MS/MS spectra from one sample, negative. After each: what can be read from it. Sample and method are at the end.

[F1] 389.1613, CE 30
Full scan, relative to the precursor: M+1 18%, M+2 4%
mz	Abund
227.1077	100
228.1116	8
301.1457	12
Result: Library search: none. Tentative formulas, best first: C20H26N2O4P- (90% of fragment height); C22H21N4O3- (90% of fragment height). Losses from the precursor: C6H10O5 to 227.1077. Retention time: 539 s.

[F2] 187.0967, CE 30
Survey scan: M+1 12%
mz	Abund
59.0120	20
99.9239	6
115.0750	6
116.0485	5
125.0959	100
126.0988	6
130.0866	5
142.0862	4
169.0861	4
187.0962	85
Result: [M-H]- of C9H16O4; best candidate, uncertain: Azelaic acid, O=C(O)CCCCCCCC(=O)O. Likely class: Fatty Acyls. Retention time: 541 s.
Annotated peaks: 59.0120 C2H3O2- loss of C7H12O2 | 115.0750 C6H11O2- loss of C3H4O2 | 125.0959 C8H13O- loss of CH2O3 | 169.0861 C9H13O3- loss of H2O | 187.0962 C9H15O4- precursor
Candidates for C9H16O4 [M-H]-, with the chance of each: Azelaic acid, O=C(O)CCCCCCCC(=O)O, p=0.53 | 3-ethylheptanedioic acid, CCC(CCCC(=O)O)CC(=O)O, p=0.06 | 3,4-dimethylheptanedioic acid, CC(CCC(=O)O)C(C)CC(=O)O, p=0.05 | not listed, p=0.36

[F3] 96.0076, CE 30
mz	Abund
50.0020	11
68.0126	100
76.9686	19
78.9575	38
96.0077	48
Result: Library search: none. No formula scored well. Losses from the precursor: CO to 68.0126, CH2O2 to 50.0020. Small ions: 68.0126 C3H2NO-. Retention time: 538 s.

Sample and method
Source: Mus musculus
Mass spectrometer: Thermo Q Exactive Orbitrap
Preparation in this study: 20 mg kidney homogenized in cold methanol with 2-chlorophenylalanine, filtered; HSS T3 reversed-phase UPLC, Q Exactive Orbitrap, positive and negative modes.
Method: negative mode
Strain: C57BL/6
Time: day 21 after surgery
Treatment: unilateral ischemia-reperfusion (UIR)
Material: kidney
Title: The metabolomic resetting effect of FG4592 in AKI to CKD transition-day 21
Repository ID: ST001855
